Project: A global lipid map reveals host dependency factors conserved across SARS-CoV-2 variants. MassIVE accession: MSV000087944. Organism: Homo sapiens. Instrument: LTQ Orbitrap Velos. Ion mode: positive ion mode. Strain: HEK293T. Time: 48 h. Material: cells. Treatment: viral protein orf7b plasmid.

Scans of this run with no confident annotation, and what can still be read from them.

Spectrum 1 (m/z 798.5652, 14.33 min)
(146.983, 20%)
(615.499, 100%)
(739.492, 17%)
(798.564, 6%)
Likely formula C42H82NO9P ([M+Na]+, ion C42H82NNaO9P+).
Fragment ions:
146.983 C2H5NaO4P+
739.492 C39H73NaO9P+
798.564 C42H82NNaO9P+ (precursor)

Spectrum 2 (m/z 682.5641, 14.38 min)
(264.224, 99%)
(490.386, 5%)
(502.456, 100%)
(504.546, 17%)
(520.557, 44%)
Ion formula C40H76NO7+; adduct and structure open. A better scan would help confirm this.

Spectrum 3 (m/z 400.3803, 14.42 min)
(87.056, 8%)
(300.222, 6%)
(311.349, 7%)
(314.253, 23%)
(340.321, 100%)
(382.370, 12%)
Ion formula C24H50NO3+; adduct and structure open.

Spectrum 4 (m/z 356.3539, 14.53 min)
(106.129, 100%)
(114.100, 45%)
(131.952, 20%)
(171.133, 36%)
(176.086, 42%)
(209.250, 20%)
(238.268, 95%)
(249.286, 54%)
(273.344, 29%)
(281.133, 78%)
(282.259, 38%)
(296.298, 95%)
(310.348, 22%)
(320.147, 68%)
Ion formula probably C22H46NO2+. Much of the strong signal is not assigned to this ion.

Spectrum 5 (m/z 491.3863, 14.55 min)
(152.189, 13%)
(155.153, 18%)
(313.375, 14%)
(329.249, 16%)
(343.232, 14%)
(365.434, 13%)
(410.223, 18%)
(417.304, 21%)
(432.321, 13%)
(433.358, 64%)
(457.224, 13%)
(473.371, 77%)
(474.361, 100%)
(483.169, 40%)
Ion formula C29H51N2O4+; adduct and structure open.

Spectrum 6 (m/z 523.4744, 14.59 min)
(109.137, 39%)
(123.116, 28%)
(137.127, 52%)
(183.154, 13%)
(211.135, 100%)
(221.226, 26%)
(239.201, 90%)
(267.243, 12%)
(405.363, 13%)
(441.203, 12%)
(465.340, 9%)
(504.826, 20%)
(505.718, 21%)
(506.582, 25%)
Ion formula C33H63O4+; adduct and structure open. A better scan would help confirm this. Much of the strong signal is not assigned to this ion.

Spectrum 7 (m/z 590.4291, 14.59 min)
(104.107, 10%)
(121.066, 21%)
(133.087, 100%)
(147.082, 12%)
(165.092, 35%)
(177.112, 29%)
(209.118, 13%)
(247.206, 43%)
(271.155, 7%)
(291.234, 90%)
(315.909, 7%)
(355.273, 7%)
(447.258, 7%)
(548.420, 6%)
[M+NH4]+ of C31H56O9; a weak lead is CCCCCCCCCc1ccc(OCCOCCOCCOCCOCCOCCOCCOCCO)cc1 or something close to it.
Fragment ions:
121.066 C8H9O+
147.082 C10H11O+
165.092 C10H13O2+
209.118 C12H17O3+
247.206 C17H27O+
271.155 C14H23O5+
291.234 C19H31O2+
548.420 C29H58NO8+
Structure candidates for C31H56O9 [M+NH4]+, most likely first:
CCCCCCCCCc1ccc(OCCOCCOCCOCCOCCOCCOCCOCCO)cc1 (33%)
CCC(C)CCC(CC)c1ccc(OCCOCCOCCOCCOCCOCCOCCOCCO)cc1 (4%)
CCCCCCC(C)(C)c1ccc(OCCOCCOCCOCCOCCOCCOCCOCCO)cc1 (4%)
CCCCC(CCCC)c1ccc(OCCOCCOCCOCCOCCOCCOCCOCCO)cc1 (3%)
something else (56%)

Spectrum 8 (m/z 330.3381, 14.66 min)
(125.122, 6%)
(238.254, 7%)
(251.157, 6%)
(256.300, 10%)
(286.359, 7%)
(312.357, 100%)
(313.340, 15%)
Ion formula probably C20H44NO2+. Much of the strong signal is not assigned to this ion.

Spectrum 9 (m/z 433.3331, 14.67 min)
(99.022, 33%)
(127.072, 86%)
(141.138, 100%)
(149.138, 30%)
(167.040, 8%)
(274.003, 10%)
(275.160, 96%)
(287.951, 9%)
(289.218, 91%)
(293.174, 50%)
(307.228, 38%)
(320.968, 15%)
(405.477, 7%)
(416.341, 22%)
Likely formula C27H44O4 ([M+H]+, ion C27H45O4+). Much of the strong signal is not assigned to this ion.

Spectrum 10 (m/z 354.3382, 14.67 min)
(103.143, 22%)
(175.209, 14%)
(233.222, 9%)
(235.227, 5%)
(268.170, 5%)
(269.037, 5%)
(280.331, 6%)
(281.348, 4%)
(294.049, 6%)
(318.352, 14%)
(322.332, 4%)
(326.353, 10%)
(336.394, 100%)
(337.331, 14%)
Ion formula probably C22H44NO2+. Much of the strong signal is not assigned to this ion.

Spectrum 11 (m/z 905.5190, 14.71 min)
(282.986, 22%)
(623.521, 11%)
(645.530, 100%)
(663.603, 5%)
Ion formula C47H79NaO13P+; adduct and structure open. A better scan would help confirm this.

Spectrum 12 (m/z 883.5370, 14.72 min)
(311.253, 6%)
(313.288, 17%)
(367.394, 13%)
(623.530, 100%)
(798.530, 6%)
Ion formula probably C47H80O13P+. A better scan would help confirm this.

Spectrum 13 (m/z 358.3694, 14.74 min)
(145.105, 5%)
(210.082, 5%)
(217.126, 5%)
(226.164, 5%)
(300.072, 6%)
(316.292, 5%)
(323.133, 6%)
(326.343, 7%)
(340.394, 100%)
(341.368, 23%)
Ion formula C22H48NO2+; adduct and structure open. Much of the strong signal is not assigned to this ion.

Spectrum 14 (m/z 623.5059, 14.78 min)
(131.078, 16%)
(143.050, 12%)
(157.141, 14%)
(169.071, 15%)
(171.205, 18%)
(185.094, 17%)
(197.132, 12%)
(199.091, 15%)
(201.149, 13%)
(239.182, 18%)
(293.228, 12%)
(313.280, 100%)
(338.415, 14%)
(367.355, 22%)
Ion formula C41H67O4+; adduct and structure open. A better scan would help confirm this. Much of the strong signal is not assigned to this ion.

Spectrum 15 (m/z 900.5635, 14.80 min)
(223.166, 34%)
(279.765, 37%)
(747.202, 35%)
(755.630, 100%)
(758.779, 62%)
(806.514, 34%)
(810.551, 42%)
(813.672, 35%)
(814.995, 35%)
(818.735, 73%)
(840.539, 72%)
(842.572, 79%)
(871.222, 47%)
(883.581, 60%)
Ion formula probably C47H83NO13P+. A better scan would help confirm this. Much of the strong signal is not assigned to this ion.

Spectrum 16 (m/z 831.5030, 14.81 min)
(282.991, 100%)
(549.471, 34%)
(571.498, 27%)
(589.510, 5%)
Ion formula probably C41H77NaO13P+. A better scan would help confirm this.

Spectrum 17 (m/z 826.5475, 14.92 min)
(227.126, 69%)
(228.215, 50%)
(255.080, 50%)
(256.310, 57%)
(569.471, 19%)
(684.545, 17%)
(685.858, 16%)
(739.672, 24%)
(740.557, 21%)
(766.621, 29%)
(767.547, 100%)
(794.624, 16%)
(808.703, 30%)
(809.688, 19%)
Ion formula probably C41H81NO13P+. Another ion of the same compound would help confirm this.

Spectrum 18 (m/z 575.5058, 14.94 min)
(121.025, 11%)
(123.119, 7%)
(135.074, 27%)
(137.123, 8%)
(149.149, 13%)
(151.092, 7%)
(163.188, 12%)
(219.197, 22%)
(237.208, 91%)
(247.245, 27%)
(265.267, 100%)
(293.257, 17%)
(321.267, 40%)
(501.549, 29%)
Ion formula probably C37H67O4+. A better scan would help confirm this. Much of the strong signal is not assigned to this ion.

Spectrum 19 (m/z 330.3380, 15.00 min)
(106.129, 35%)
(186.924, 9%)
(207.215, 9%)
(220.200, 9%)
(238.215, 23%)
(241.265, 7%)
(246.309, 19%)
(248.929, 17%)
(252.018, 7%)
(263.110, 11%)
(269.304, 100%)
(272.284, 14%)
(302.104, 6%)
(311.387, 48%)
Ion formula probably C20H44NO2+. Much of the strong signal is not assigned to this ion.

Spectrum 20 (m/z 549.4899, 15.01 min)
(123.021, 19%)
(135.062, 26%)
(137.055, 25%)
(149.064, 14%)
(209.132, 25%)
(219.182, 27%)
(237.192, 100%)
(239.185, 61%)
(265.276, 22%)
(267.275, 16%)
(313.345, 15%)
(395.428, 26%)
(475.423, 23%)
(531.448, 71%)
Ion formula C35H65O4+; adduct and structure open. A better scan would help confirm this. Much of the strong signal is not assigned to this ion.

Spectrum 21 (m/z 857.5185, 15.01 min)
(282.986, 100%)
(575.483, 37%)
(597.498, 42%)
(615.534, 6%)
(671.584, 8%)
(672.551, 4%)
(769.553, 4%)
Likely formula C43H79O13P ([M+Na]+, ion C43H79NaO13P+). A better scan would help confirm this.
Fragment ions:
615.534 C38H72NaO4+
671.584 C40H79O7+

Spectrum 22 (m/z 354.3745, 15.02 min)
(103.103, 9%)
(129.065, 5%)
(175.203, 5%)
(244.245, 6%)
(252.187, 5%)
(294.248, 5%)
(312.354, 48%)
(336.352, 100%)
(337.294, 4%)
Ion formula probably C23H48NO+. A better scan would help confirm this. Much of the strong signal is not assigned to this ion.

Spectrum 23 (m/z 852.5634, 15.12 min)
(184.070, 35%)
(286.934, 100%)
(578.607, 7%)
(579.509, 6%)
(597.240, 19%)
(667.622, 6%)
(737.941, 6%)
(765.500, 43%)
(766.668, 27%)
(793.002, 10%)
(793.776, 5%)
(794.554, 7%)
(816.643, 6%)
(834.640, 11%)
Ion formula probably C43H83NO13P+. Another ion of the same compound would help confirm this. Much of the strong signal is not assigned to this ion.

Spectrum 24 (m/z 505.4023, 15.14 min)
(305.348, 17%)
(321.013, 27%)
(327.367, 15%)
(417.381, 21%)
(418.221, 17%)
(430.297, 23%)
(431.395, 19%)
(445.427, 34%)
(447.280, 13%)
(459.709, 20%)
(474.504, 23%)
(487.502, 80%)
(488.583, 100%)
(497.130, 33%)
Ion formula probably C30H53N2O4+. A better scan would help confirm this. Much of the strong signal is not assigned to this ion.

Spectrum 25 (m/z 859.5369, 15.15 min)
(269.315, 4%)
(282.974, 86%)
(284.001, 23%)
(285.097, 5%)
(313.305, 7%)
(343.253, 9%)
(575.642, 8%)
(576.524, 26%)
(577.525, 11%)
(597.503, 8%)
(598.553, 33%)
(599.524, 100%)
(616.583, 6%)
Ion formula probably C50H76NaO10+. A better scan would help confirm this.

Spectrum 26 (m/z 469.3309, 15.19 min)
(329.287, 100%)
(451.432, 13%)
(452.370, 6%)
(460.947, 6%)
Ion formula probably C28H46NaO4+. A better scan would help confirm this.
Fragment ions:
329.287 C23H37O+

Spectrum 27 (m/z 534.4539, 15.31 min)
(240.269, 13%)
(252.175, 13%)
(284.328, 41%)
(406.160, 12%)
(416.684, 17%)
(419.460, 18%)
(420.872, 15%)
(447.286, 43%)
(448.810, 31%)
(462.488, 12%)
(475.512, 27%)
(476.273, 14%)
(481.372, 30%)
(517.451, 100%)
Ion formula probably C33H60NO4+. Much of the strong signal is not assigned to this ion.

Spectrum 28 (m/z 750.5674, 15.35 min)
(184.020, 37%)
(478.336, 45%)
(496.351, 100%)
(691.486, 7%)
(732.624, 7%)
Ion formula probably C40H81NO9P+. A better scan would help confirm this.

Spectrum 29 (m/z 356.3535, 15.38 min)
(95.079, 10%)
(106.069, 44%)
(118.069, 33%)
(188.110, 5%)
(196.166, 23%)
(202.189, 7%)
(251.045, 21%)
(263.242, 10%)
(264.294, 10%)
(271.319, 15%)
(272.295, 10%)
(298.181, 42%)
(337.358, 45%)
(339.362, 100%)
Ion formula probably C22H46NO2+. Much of the strong signal is not assigned to this ion.
